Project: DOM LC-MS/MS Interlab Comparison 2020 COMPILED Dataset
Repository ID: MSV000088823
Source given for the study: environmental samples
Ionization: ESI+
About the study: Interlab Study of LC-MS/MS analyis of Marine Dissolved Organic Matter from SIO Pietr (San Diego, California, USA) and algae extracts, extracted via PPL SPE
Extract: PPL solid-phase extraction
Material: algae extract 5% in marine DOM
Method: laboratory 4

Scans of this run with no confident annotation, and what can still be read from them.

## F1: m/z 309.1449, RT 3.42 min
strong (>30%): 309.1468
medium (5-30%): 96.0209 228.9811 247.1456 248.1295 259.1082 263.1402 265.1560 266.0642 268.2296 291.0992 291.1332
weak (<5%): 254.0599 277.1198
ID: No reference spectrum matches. No formula scored well. Neutral losses: CH4O to 277.1198, CO2 to 265.1560, CH2O2 to 263.1402.

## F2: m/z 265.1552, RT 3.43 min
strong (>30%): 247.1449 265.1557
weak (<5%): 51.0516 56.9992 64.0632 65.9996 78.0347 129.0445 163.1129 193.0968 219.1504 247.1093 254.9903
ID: C14H21N2O3+; most likely C14H20N2O3 as [M+H]+. No structure assigned. A better scan would help confirm this. (p = 0.88).
Candidates for C14H20N2O3 [M+H]+, with the chance of each: Valylphenylalanine, CC(C)C(N)C(=O)NC(Cc1ccccc1)C(=O)O 0.20 | not listed 0.80
Peaks: 78.0347 = C5H4N+ | 129.0445 = C8H5N2+ | 193.0968 = C10H13N2O2+ (C4H8O lost) | 247.1449 = C14H19N2O2+ (H2O lost) | 265.1557 = C14H21N2O3+ precursor

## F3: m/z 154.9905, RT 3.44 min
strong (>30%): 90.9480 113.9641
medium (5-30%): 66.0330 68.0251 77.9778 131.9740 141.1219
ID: Likely inorganic or metal-containing ion. (p = 0.80)

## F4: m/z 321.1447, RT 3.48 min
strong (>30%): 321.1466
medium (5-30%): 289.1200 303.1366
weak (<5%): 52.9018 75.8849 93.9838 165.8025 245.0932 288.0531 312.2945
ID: Ion formula probably C16H21N2O5+.

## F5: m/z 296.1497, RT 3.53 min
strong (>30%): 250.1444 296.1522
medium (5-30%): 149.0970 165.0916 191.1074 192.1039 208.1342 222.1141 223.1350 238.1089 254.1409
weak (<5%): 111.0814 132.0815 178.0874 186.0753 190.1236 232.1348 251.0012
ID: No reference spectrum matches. No formula scored well. Neutral losses: CH2O2 to 250.1444. Low-mass fragments fit 165.0916 C10H13O2+, 132.0815 C9H10N+.

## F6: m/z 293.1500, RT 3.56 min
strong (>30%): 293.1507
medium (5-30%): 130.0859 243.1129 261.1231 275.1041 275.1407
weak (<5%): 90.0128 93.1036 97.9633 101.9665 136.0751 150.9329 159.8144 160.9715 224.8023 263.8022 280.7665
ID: The ion is C15H21N2O4+. A better scan would help confirm this.

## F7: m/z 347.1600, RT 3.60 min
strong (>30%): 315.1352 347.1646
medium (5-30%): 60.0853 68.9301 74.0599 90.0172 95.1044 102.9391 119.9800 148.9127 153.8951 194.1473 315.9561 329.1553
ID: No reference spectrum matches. Candidate ion formulas, none certain: C18H23N2O5+ (38% of fragment height). Neutral losses: CH4O to 315.1352. Low-mass fragments fit 74.0599 C3H8NO+.

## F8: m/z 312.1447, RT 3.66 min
strong (>30%): 266.1394 312.1484
medium (5-30%): 95.0859 126.0551 161.0971 191.1082 193.1226 198.0784 202.1264 203.1076 216.7519 220.1346 248.1284 250.1457 294.1384
weak (<5%): 212.8439 280.1212 298.1518
ID: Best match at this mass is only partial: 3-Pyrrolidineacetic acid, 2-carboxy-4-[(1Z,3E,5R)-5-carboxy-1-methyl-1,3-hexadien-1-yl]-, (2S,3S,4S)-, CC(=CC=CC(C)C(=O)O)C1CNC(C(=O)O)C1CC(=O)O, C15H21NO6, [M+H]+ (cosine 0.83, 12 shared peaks). Candidate ion formulas, none certain: C15H22NO6+ (47% of fragment height). The first would be C15H21NO6 as [M+H]+. If C15H22NO6+: fragment formulas: 266.1394 C14H20NO4+, 248.1284 C14H18NO3+, 203.1076 C13H15O2+, 193.1226 C12H17O2+, 161.0971 C11H13O+, 126.0551 C6H8NO2+, 95.0859 C7H11+. Neutral losses: CH2O2 to 266.1394, CH2O2 + H2O to 248.1284.

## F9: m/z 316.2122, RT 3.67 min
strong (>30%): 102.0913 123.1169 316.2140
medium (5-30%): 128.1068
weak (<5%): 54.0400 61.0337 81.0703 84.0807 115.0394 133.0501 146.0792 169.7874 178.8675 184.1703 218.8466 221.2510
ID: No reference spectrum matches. Candidate ion formulas, none certain: C16H30NO5+ (77% of fragment height). The first would be C16H29NO5 as [M+H]+. If C16H30NO5+: fragment formulas: 128.1068 C7H14NO+, 123.1169 C9H15+, 102.0913 C5H12NO+.

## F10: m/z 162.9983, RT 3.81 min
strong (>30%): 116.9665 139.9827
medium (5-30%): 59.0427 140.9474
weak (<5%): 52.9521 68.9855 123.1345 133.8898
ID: Likely inorganic or metal-containing ion. (p = 0.65)

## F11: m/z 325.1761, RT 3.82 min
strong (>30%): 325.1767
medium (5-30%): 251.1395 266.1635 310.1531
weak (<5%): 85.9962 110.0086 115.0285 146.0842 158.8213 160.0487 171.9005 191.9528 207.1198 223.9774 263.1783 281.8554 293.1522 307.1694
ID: Ion formula probably C16H25N2O5+. A better scan would help confirm this. (p = 0.81).
Peaks: 110.0086 = CH4NO5+ | 146.0842 = C9H10N2+• | 251.1395 = C13H19N2O3+ (C3H6O2 lost) | 266.1635 = C14H22N2O3+• | 310.1531 = C15H22N2O5+• | 325.1767 = C16H25N2O5+ precursor

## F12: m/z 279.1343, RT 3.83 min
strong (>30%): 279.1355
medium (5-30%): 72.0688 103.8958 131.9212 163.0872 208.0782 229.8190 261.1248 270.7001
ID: The ion is C14H19N2O4+. A better scan would help confirm this.

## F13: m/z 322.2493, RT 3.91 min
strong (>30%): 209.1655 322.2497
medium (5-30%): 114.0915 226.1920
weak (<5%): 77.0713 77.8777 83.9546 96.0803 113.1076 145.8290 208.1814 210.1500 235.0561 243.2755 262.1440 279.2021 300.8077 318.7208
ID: Ion formula probably C18H32N3O2+. (p = 0.83).
Peaks: 96.0803 = C6H10N+ | 113.1076 = C6H13N2+ | 114.0915 = C6H12NO+ | 209.1655 = C12H21N2O+ | 226.1920 = C12H24N3O+ (C6H8O lost) | 322.2497 = C18H32N3O2+ precursor

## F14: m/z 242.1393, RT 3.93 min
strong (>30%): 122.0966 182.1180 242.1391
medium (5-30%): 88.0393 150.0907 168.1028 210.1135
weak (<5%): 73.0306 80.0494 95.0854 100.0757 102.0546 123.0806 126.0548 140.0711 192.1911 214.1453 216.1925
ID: [M+H]+ of C12H19NO4; best candidate, uncertain: C=C(C)C1CNC(C(=O)OC)C1CC(=O)OC. Class: Carboxylic acids and derivatives. (p = 0.51).
Candidates for C12H19NO4 [M+H]+, with the chance of each: C=C(C)C1CNC(C(=O)OC)C1CC(=O)OC 0.51 | not listed 0.49
Peaks: 88.0393 = C3H6NO2+ | 95.0854 = C7H11+ | 122.0966 = C8H12N+ | 150.0907 = C9H12NO+ (C3H8O3 lost) | 168.1028 = C9H14NO2+ (C3H6O2 lost) | 182.1180 = C10H16NO2+ (C2H4O2 lost) | 210.1135 = C11H16NO3+ (CH4O lost) | 242.1391 = C12H20NO4+ precursor

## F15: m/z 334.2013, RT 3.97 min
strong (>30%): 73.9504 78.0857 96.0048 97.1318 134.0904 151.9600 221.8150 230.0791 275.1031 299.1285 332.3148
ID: Ion formula probably C19H28NO4+. Some main peaks are unassigned, so the spectrum may be mixed.

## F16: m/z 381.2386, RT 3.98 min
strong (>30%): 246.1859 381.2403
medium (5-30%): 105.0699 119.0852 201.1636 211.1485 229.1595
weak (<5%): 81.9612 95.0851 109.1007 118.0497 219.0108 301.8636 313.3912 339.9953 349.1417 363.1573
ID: Ion formula probably C20H33N2O5+. This ion alone may not settle the call. (p = 0.58).
Peaks: 95.0851 = C7H11+ | 105.0699 = C8H9+ | 109.1007 = C8H13+ | 118.0497 = C4H8NO3+ | 119.0852 = C9H11+ | 201.1636 = C15H21+ | 229.1595 = C16H21O+ | 246.1859 = C16H24NO+ | 381.2403 = C20H33N2O5+ precursor

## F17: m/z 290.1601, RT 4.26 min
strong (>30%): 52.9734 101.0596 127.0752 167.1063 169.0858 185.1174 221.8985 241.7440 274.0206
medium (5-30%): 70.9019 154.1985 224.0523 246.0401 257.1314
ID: C13H24NO6+; most likely C13H20O6 as [M+NH4]+. No structure assigned. A better scan would help confirm this. (p = 0.86).
Candidates for C13H20O6 [M+NH4]+, with the chance of each: 6,8-dioxotridecanedioic acid, O=C(O)CCCCC(=O)CC(=O)CCCCC(=O)O 0.04 | CCC1CC(=O)OC(C)CC(=O)OC(C)CC(=O)O1 0.03 | CC(C)(CC(=O)CC(=O)CC(C)(C)C(=O)O)C(=O)O (in silico) 0.03 | not listed 0.90
Peaks: 101.0596 = C5H9O2+ | 127.0752 = C7H11O2+ | 167.1063 = C10H15O2+ | 169.0858 = C9H13O3+ | 185.1174 = C10H17O3+

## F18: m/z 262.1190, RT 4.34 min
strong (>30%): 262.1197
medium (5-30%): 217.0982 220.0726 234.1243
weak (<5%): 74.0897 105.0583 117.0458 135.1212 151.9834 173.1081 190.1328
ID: Likely Imazapyr, CC(C)C1(C)NC(c2ncccc2C(=O)O)=NC1=O (C13H15N3O3, [M+H]+). (p = 0.82).
Candidates for C13H15N3O3 [M+H]+, with the chance of each: Imazapyr, CC(C)C1(C)NC(c2ncccc2C(=O)O)=NC1=O 0.82 | not listed 0.18
Peaks: 117.0458 = C7H5N2+ | 173.1081 = C11H13N2+ (C2H3NO3 lost) | 217.0982 = C12H13N2O2+ (CH3NO lost) | 220.0726 = C10H10N3O3+ (C3H6 lost) | 234.1243 = C12H16N3O2+ (CO lost) | 262.1197 = C13H16N3O3+ precursor

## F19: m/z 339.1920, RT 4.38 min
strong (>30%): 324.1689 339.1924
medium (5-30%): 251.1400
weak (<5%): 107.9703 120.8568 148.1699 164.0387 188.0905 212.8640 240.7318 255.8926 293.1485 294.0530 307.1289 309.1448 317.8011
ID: Ion formula probably C17H27N2O5+. (p = 0.79).
Peaks: 251.1400 = C13H19N2O3+ (C4H8O2 lost) | 293.1485 = C15H21N2O4+ (C2H6O lost) | 309.1448 = C15H21N2O5+ (C2H6 lost) | 324.1689 = C16H24N2O5+• | 339.1924 = C17H27N2O5+ precursor

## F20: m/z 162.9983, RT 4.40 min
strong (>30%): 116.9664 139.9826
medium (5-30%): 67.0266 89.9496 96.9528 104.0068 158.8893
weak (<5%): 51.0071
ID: Likely inorganic or metal-containing ion. (p = 0.65)

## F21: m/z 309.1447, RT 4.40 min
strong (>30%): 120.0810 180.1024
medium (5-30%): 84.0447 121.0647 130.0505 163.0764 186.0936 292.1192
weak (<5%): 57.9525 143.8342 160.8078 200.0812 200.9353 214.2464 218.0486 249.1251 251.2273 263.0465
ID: C15H21N2O5+; most likely C15H20N2O5 as [M+H]+. No structure assigned. Class: Carboxylic acids and derivatives. A better scan would help confirm this. (p = 0.81).
Peaks: 84.0447 = C4H6NO+ | 120.0810 = C8H10N+ | 121.0647 = C8H9O+ | 130.0505 = C5H8NO3+ | 163.0764 = C10H11O2+ | 180.1024 = C10H14NO2+ | 292.1192 = C15H18NO5+ (NH3 lost)

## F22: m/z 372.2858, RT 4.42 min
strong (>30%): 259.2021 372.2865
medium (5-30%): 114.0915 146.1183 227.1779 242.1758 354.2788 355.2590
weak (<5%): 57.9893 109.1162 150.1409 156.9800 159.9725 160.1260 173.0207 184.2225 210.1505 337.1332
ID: Ion formula probably C19H38N3O4+. A better scan would help confirm this. (p = 0.81).
Peaks: 114.0915 = C6H12NO+ | 146.1183 = C7H16NO2+ | 242.1758 = C13H24NO3+ | 259.2021 = C13H27N2O3+ | 355.2590 = C19H35N2O4+ (NH3 lost) | 372.2865 = C19H38N3O4+ precursor

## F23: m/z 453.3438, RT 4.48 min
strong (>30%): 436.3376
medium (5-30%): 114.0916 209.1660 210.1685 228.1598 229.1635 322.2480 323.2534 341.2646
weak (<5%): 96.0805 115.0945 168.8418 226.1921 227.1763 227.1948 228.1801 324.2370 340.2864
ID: Ion formula probably C24H45N4O4+.

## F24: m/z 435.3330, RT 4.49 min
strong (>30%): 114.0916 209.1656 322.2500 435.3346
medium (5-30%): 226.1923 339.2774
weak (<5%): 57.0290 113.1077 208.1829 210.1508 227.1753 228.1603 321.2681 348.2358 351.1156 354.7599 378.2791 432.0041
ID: Ion formula probably C24H43N4O3+. (p = 0.57).
Peaks: 114.0916 = C6H12NO+ | 209.1656 = C12H21N2O+ | 226.1923 = C12H24N3O+ | 322.2500 = C18H32N3O2+ | 435.3346 = C24H43N4O3+ precursor

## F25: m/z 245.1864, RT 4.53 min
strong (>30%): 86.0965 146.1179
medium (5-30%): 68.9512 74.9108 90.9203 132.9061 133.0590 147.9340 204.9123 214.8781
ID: Ion formula probably C12H25N2O3+. (p = 0.75).
Candidates for C12H24N2O3 [M+H]+, with the chance of each: H-Leu-Ile-OH, CCC(C)C(NC(=O)C(N)CC(C)C)C(=O)O 0.11 | methyl 2-(3-isobutylureido)-3-methylpentanoate, CCC(C)C(NC(=O)NCC(C)C)C(=O)OC 0.04 | not listed 0.85
Peaks: 86.0965 = C5H12N+ | 146.1179 = C7H16NO2+ (C5H9NO lost)
